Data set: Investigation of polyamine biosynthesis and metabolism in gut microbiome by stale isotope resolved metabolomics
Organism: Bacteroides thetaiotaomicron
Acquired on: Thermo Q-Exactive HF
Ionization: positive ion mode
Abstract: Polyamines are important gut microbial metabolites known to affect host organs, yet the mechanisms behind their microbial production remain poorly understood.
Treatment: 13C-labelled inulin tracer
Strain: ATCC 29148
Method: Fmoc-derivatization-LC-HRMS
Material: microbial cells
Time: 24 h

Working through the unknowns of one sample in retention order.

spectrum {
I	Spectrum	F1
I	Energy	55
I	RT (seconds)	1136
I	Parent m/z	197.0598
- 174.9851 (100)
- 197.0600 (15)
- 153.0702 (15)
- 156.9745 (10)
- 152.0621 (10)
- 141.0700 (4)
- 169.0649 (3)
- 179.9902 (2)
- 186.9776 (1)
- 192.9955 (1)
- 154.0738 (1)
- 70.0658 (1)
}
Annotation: Likely formula C13H8O2 ([M+H]+, ion C13H9O2+). Much of the strong signal is not assigned to this ion.

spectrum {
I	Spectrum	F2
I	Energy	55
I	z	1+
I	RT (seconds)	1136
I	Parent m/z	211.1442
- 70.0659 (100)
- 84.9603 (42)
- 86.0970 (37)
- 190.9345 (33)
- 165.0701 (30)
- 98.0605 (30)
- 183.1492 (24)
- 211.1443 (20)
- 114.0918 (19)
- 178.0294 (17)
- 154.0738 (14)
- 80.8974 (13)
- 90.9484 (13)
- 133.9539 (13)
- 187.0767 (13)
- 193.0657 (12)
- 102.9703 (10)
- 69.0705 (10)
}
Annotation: Likely formula C11H18N2O2 ([M+H]+, ion C11H19N2O2+). Class: Carboxylic acids and derivatives. (p = 0.73).
Peak formulas, by exact mass: m/z 211.1443 C11H19N2O2+ (precursor); m/z 183.1492 C10H19N2O+; m/z 154.0738 C7H10N2O2+•; m/z 114.0918 C6H12NO+; m/z 98.0605 C5H8NO+; m/z 86.0970 C5H12N+; m/z 70.0659 C4H8N+; m/z 69.0705 C5H9+
Candidates for C11H18N2O2 [M+H]+, with the chance of each: Cyclo(proline-leucine), CC(C)CC1NC(=O)C2CCCN2C1=O 30%; none of these 70%

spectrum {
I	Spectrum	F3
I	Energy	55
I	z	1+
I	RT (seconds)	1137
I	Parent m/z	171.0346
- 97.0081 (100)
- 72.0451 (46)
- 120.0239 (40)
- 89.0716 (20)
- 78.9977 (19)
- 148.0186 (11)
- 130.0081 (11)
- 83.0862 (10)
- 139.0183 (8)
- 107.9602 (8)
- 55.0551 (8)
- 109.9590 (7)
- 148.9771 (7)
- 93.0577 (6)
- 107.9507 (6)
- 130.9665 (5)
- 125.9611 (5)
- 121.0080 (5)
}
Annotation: Unassigned.

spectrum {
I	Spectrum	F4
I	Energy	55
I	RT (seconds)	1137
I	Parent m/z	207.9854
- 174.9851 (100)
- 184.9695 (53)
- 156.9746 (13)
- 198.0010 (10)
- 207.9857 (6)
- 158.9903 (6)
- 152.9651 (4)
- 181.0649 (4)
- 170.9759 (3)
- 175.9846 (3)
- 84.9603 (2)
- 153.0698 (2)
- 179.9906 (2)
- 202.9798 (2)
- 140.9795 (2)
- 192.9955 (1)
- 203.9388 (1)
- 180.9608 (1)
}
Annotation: Likely inorganic or metal-containing ion. (p = 0.80)

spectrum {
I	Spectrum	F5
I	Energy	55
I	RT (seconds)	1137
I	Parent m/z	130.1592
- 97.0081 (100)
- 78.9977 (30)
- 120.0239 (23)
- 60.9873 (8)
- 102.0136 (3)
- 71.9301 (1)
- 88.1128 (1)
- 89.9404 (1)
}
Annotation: Best ion formula, uncertain: C8H20N+. Much of the strong signal is not assigned to this ion. The spectrum may be mixed.

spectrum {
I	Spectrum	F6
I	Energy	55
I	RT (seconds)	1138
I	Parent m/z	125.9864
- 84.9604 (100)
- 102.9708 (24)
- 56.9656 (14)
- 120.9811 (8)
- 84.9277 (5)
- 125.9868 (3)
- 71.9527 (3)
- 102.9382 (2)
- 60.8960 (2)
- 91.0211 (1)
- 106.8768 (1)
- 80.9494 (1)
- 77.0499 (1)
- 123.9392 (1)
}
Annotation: Likely calcium adduct ion: CaC3H4NO2+. (p = 0.65)

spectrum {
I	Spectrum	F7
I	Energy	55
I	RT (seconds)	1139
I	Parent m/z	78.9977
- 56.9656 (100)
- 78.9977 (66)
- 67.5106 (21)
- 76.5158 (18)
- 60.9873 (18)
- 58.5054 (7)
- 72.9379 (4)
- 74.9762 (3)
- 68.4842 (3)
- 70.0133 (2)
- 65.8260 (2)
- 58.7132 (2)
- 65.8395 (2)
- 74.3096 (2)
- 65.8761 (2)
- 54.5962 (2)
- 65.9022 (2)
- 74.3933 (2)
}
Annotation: Likely inorganic or metal-containing ion. (p = 0.80)

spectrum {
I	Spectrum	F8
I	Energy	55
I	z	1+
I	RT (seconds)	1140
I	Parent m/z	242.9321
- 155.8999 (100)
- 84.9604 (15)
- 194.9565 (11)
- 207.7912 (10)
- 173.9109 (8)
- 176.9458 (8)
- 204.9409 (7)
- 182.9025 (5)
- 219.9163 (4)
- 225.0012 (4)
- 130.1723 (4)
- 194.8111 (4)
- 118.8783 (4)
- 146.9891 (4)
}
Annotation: Likely inorganic or metal-containing ion. (p = 0.80)

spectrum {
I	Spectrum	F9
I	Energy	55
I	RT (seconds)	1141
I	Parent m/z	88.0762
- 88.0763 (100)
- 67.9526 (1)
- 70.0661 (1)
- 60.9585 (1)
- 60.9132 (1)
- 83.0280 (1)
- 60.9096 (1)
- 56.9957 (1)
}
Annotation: Likely formula C4H9NO ([M+H]+, ion C4H10NO+).

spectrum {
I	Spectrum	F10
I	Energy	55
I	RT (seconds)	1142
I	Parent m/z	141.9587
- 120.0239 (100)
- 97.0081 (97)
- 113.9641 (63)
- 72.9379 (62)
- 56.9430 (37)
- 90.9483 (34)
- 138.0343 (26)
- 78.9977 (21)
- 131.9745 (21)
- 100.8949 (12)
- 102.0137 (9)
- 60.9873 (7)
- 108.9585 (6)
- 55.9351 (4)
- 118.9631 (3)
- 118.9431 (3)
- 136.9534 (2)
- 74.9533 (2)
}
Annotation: Likely iron adduct ion: FeC3H4NO2+. (p = 0.95)

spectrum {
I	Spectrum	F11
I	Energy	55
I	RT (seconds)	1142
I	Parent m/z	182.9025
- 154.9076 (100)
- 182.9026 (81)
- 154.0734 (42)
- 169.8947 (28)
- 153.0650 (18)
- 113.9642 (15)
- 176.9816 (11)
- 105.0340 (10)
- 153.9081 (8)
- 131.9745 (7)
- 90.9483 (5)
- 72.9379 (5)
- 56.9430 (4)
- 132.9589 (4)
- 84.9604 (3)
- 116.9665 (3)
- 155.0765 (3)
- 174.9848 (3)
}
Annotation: Likely inorganic or metal-containing ion. (p = 0.80) The spectrum may be mixed.

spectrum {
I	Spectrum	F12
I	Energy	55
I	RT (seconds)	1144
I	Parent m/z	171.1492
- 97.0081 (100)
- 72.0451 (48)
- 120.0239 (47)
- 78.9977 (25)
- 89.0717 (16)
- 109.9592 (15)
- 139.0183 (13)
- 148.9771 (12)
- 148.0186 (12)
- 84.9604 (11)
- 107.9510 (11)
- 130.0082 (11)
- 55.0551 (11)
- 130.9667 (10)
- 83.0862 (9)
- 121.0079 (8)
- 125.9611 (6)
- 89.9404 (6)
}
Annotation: Best ion formula, uncertain: C9H19N2O+. Much of the strong signal is not assigned to this ion. The spectrum may be mixed.

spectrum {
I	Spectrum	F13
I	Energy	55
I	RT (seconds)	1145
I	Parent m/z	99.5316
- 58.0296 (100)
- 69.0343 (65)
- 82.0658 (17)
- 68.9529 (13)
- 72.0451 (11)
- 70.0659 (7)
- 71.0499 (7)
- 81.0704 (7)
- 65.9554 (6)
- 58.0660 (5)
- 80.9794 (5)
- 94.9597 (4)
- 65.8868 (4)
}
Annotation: Unassigned. The spectrum may be mixed.

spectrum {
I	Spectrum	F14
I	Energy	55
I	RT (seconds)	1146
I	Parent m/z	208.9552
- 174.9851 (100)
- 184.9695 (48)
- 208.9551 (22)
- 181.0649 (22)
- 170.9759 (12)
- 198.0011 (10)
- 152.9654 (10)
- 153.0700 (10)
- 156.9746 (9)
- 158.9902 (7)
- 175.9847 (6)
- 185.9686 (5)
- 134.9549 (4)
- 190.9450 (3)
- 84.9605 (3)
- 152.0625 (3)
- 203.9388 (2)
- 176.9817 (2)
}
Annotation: Likely inorganic or metal-containing ion. (p = 0.80)

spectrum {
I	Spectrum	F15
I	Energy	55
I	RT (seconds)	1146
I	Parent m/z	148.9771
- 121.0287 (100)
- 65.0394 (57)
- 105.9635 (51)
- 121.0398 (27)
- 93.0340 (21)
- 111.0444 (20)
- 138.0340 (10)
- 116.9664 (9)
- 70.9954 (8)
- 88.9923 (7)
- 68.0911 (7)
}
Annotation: No confident match or formula. The spectrum may be mixed.

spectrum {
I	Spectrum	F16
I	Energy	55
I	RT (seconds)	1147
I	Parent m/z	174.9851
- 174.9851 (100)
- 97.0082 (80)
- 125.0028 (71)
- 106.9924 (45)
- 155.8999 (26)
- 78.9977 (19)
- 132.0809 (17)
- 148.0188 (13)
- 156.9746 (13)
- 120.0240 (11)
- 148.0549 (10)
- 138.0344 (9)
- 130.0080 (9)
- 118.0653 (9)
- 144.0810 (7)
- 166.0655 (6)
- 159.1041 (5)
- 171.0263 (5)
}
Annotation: Precursor loses H2O to 156.9746.

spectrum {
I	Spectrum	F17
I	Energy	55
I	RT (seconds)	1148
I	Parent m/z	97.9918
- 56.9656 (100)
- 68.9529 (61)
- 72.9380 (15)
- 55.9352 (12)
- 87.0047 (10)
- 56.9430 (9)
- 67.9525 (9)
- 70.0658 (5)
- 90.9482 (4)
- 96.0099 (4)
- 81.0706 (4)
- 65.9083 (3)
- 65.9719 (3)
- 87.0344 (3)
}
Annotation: Likely inorganic or metal-containing ion. (p = 0.80) The spectrum may be mixed.

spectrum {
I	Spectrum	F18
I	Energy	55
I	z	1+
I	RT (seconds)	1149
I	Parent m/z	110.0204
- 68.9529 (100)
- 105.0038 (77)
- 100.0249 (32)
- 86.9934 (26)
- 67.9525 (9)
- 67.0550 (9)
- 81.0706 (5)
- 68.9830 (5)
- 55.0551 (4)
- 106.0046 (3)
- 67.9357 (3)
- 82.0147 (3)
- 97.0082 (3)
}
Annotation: Unknown. The spectrum may be mixed.

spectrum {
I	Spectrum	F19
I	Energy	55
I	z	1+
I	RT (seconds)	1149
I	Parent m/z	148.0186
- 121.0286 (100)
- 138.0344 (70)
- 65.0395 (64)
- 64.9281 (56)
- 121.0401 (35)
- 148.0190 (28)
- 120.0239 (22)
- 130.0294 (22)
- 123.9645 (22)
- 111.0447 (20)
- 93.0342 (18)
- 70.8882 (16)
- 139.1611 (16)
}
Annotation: Precursor loses CO to 120.0239.

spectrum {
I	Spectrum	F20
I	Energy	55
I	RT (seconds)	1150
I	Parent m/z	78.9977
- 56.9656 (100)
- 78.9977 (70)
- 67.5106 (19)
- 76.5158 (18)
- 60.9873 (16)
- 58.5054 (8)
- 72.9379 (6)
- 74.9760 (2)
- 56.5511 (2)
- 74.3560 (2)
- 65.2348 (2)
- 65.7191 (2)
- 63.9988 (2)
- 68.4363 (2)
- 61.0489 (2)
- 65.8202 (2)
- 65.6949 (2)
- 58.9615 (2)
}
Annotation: Likely inorganic or metal-containing ion. (p = 0.80)

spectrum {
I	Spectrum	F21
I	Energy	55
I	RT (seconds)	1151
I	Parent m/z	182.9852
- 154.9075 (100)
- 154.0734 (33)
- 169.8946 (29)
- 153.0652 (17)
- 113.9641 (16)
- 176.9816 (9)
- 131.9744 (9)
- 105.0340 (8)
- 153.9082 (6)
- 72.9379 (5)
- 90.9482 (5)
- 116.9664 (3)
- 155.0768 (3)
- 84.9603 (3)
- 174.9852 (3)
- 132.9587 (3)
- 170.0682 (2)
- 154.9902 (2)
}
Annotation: Likely inorganic or metal-containing ion. (p = 0.80) The spectrum may be mixed.

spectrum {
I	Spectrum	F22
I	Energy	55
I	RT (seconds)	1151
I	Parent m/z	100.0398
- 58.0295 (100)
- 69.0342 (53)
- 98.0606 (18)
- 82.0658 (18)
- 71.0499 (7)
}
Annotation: Best ion formula, uncertain: C4H6NO2+. (p = 0.63) The spectrum may be mixed.
Peak formulas, by exact mass: m/z 58.0295 C2H4NO+

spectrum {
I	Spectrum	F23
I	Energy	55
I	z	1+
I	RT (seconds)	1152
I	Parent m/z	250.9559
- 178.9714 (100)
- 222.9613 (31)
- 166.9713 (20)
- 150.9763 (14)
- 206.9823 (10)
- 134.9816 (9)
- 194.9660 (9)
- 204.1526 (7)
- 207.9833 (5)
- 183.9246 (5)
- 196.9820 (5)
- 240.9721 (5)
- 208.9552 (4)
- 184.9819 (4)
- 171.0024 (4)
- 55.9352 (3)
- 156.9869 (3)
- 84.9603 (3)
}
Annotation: Likely inorganic or metal-containing ion. (p = 0.80)

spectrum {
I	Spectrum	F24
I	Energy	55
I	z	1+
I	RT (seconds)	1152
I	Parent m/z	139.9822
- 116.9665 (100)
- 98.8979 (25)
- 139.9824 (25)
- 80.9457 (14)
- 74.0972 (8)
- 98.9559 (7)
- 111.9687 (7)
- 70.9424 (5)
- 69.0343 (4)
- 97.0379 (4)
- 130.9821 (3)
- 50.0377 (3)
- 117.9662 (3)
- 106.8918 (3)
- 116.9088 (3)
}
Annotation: Likely inorganic or metal-containing ion. (p = 0.80)

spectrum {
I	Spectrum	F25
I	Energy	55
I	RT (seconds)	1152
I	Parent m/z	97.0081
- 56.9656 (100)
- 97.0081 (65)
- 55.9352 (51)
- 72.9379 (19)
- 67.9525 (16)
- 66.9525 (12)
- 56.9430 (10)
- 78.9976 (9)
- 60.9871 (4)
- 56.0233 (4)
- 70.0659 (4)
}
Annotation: Likely inorganic or metal-containing ion. (p = 0.80)
